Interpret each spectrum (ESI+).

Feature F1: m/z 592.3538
[592.355 1.00] (C25H54NO14+ precursor);[73.028 0.41] (C3H5O2+);[133.086 0.34] (C6H13O3+);[89.060 0.22] (C4H9O2+);[575.326 0.14] (C25H51O14+ (loss of NH3));[153.924 0.09];[276.837 0.09];[158.080 0.09];[438.956 0.08];[221.137 0.08];[117.054 0.08] (C5H9O3+);[65.017 0.08];[428.671 0.08];[62.964 0.07]
ID: Ion C25H54NO14+, likely [M+NH4]+ of C25H50O14; structure open. Likely class: Carboxylic acids and derivatives. A better scan would help confirm this. Observed at 1312 s. Collision energy 21.
Structure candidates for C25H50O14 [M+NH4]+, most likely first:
- 0.17 O=COCCOCCOCCOCCOCCOCCOCCOCCOCCOCCOCCOCCO (in silico)
- 0.04 COC(=O)COCCOCCOCCOCCOCCOCCOCCOCCOCCOCCOCCO
- 0.04 O=C(O)CCOCCOCCOCCOCCOCCOCCOCCOCCOCCOCCOCCO
- 0.75 something else

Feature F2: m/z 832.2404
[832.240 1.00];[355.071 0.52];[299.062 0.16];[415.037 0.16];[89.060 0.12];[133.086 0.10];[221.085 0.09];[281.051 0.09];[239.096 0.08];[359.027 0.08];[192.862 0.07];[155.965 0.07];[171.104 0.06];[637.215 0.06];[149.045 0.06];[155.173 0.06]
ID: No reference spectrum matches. Formula: undetermined. Observed at 1313 s. Collision energy 21.

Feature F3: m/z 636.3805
[636.379 1.00] (C27H58NO15+ precursor);[73.028 0.30] (C3H5O2+);[89.060 0.22] (C4H9O2+);[133.086 0.16] (C6H13O3+);[446.333 0.08];[363.335 0.08];[237.980 0.08];[609.935 0.08];[79.998 0.07];[94.923 0.07]
ID: Tentatively O=C(O)CCOCCOCCOCCOCCOCCOCCOCCOCCOCCOCCOCCOCCO (C27H54O15, [M+NH4]+). Observed at 1314 s. Collision energy 21.
Structure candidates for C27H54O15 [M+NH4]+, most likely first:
- 0.58 O=C(O)CCOCCOCCOCCOCCOCCOCCOCCOCCOCCOCCOCCOCCO
- 0.42 something else

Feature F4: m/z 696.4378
[696.437 1.00] (C30H66NO16+ precursor);[133.086 0.34] (C6H13O3+);[89.060 0.32] (C4H9O2+);[177.112 0.10] (C8H17O4+);[679.411 0.09] (C30H63O16+ (loss of NH3));[87.044 0.07] (C4H7O2+);[131.070 0.03] (C6H11O3+);[537.565 0.03];[618.492 0.03];[242.155 0.03];[477.040 0.03];[85.921 0.03];[138.020 0.02];[366.310 0.02];[251.278 0.02]
ID: Likely HO-PEG15-OH, OCCOCCOCCOCCOCCOCCOCCOCCOCCOCCOCCOCCOCCOCCOCCO (C30H62O16, [M+NH4]+). Likely class: Organooxygen compounds. Observed at 1314 s. Collision energy 21.
Structure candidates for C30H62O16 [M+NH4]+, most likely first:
- 0.86 HO-PEG15-OH, OCCOCCOCCOCCOCCOCCOCCOCCOCCOCCOCCOCCOCCOCCOCCO
- 0.14 something else

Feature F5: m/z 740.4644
[740.464 1.00] (C32H70NO17+ precursor);[133.086 0.29] (C6H13O3+);[89.060 0.23] (C4H9O2+);[723.437 0.08] (C32H67O17+ (loss of NH3));[87.044 0.06] (C4H7O2+);[177.112 0.06] (C8H17O4+);[131.070 0.04] (C6H11O3+);[175.096 0.04] (C8H15O4+);[232.750 0.03];[341.955 0.03];[193.954 0.03];[522.848 0.03];[307.694 0.03];[162.804 0.03];[548.543 0.03]
ID: Likely HO-PEG16-OH, OCCOCCOCCOCCOCCOCCOCCOCCOCCOCCOCCOCCOCCOCCOCCOCCO (C32H66O17, [M+NH4]+). Likely class: Organooxygen compounds. Observed at 1315 s. Collision energy 21.
Structure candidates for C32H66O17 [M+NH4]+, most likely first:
- 0.79 HO-PEG16-OH, OCCOCCOCCOCCOCCOCCOCCOCCOCCOCCOCCOCCOCCOCCOCCOCCO
- 0.21 something else

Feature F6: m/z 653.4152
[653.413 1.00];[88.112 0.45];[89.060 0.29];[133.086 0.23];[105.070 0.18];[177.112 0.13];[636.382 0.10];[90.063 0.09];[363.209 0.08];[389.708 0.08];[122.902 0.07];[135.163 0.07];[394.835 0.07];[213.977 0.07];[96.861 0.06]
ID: Composition C28H62NO15+; not identified further. Likely class: Organooxygen compounds. The selected precursor is its M+1 isotope peak. Observed at 1315 s. Collision energy 21.

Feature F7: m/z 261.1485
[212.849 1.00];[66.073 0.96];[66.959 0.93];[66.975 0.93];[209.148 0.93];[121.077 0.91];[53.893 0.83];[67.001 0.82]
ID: Composition C16H21O3+; not identified further. This ion alone may not settle the call. Observed at 1316 s. Collision energy 21.

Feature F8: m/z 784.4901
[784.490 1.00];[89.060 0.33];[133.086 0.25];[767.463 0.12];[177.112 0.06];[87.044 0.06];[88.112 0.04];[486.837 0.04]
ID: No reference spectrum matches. Formula: undetermined. Mass differences fit NH3 to 767.463. Observed at 1316 s. Collision energy 21.

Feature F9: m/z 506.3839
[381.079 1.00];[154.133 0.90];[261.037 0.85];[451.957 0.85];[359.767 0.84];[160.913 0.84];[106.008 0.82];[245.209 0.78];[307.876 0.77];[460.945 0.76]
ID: Tentative composition C30H52NO5+. A better scan would help confirm this. Some main peaks are unassigned, so the spectrum may be mixed. Observed at 1317 s. Collision energy 21.

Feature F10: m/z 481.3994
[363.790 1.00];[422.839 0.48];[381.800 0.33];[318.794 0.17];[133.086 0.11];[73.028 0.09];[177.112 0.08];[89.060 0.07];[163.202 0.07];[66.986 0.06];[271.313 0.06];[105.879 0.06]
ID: Tentative composition C28H53N2O4+. This ion alone may not settle the call. Some main peaks are unassigned, so the spectrum may be mixed. The spectrum may be mixed. Observed at 1317 s. Collision energy 21.

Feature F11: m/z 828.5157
[828.516 1.00] (C36H78NO19+ precursor);[133.086 0.36] (C6H13O3+);[89.060 0.32] (C4H9O2+);[87.044 0.08] (C4H7O2+);[177.112 0.08] (C8H17O4+);[811.489 0.07] (C36H75O19+ (loss of NH3));[246.267 0.06];[298.947 0.06];[226.951 0.05];[216.924 0.05];[408.751 0.05];[748.104 0.05];[325.094 0.05] (C18H15NO5+•);[319.920 0.05]
ID: Tentatively OCCOCCOCCOCCOCCOCCOCCOCCOCCOCCOCCOCCOCCOCCOCCOCCOCCOCCO (C36H74O19, [M+NH4]+). Observed at 1318 s. Collision energy 21.
Structure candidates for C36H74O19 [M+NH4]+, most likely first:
- 0.55 OCCOCCOCCOCCOCCOCCOCCOCCOCCOCCOCCOCCOCCOCCOCCOCCOCCOCCO
- 0.45 something else

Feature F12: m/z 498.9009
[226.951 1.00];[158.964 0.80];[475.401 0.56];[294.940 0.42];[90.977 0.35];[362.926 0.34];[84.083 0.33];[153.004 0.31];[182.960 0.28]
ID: Likely inorganic or metal-containing ion. Observed at 1318 s. Collision energy 21.

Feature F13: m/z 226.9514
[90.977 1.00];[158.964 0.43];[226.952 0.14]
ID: Likely inorganic or metal-containing ion. Observed at 1319 s. Collision energy 21.

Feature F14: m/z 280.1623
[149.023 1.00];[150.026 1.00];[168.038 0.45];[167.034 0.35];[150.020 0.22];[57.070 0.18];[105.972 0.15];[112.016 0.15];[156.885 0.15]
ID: Composition C16H23O4+; not identified further. The selected precursor is its M+1 isotope peak. Observed at 1319 s. Collision energy 21.

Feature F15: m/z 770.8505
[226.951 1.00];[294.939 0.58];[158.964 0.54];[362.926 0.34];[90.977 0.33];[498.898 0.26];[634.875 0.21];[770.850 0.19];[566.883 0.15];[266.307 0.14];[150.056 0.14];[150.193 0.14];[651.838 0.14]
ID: Likely salt cluster ion: C11H7O18F6Na10+. Observed at 1319 s. Collision energy 21.

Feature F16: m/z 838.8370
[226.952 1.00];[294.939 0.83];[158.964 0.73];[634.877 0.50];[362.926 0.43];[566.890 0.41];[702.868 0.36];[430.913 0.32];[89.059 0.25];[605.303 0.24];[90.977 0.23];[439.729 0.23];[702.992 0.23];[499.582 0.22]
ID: Likely salt cluster ion: C9H16O25P2Na11+. Observed at 1320 s. Collision energy 21.

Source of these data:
Source: Homo sapiens; human cytomegalovirus
Instrument: Thermo Orbitrap Exploris 240
Study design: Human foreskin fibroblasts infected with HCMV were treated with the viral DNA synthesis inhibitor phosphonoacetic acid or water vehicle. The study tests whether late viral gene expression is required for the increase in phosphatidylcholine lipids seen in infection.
Treatment: HCMV infection with vehicle (water)
Method: positive mode, reversed phase C18
Material: cultured primary fibroblast cells
Strain: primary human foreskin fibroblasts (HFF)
Time: 72 hours post infection
Study: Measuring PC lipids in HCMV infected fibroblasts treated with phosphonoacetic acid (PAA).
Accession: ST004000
